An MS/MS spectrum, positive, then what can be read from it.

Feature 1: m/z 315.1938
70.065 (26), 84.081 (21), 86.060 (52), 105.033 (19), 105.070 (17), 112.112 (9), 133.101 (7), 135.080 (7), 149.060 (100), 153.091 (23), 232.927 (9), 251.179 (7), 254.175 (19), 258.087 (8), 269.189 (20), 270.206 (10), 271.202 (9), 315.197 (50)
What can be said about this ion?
Precursor loses CH2O2 to 269.189. Small ions: 135.080 C9H11O+, 133.101 C10H13+, 112.112 C7H14N+, 105.070 C8H9+, 86.060 C4H8NO+, 84.081 C5H10N+, 70.065 C4H8N+. Possible markers: 84.081 (lysine or pipecolate immonium), 70.065 (proline immonium). No confident formula. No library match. It comes off at 3.1 min.

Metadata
Species: Mus musculus
Acquired on: Q Exactive
Study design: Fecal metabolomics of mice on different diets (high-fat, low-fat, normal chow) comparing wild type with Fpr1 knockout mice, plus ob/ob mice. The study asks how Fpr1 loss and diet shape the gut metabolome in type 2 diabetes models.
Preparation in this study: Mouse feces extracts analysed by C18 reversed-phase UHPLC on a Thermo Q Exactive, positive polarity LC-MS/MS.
Genotype: Fpr1 knockout
Material: feces
Medium: high-fat diet
Study: SEED - Fpr1
Keywords: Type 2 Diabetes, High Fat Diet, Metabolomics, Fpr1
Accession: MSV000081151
